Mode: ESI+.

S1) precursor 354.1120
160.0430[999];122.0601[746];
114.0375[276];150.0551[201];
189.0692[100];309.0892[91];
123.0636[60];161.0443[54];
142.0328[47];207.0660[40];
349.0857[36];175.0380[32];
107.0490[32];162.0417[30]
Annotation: Ion formula probably C15H20N3O5S+. Confidence 0.54. Retention 202 s.
Peaks: 309.0892 C14H17N2O4S+; 160.0430 C6H10NO2S+; 150.0551 C8H8NO2+; 142.0328 C6H8NOS+; 122.0601 C7H8NO+; 114.0375 C5H8NS+

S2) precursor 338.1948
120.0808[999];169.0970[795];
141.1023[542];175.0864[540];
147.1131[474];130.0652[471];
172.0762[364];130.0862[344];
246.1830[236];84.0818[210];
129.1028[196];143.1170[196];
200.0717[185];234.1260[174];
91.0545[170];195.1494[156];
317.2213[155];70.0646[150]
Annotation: Fragments with one fitting formula: 147.1131 C6H15N2O2+, 141.1023 C7H13N2O+, 130.0862 C6H12NO2+, 130.0652 C9H8N+, 129.1028 C6H13N2O+, 120.0808 C8H10N+, 91.0545 C7H7+, 70.0646 C4H8N+. Possible markers: 130.0652 (indole methylene), 120.0808 (phenylalanine immonium), 91.0545 (benzyl or tropylium). Retention 202 s.

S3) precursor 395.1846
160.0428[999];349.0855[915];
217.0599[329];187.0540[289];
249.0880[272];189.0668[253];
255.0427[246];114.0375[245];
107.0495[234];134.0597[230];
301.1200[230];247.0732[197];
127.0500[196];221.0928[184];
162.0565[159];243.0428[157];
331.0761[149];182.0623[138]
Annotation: Fragments with one fitting formula: 127.0500 C5H7N2O2+, 107.0495 C7H7O+. Retention 203 s.

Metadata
Source: Acinonyx jubatus
Instrument: maXis
Study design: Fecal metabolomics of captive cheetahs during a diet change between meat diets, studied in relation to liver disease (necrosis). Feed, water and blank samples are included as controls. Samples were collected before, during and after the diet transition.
Sample metadata: health: healthy; treatment: original diet (Special Beef); material: feces; method: C18 positive ESI maXis
Data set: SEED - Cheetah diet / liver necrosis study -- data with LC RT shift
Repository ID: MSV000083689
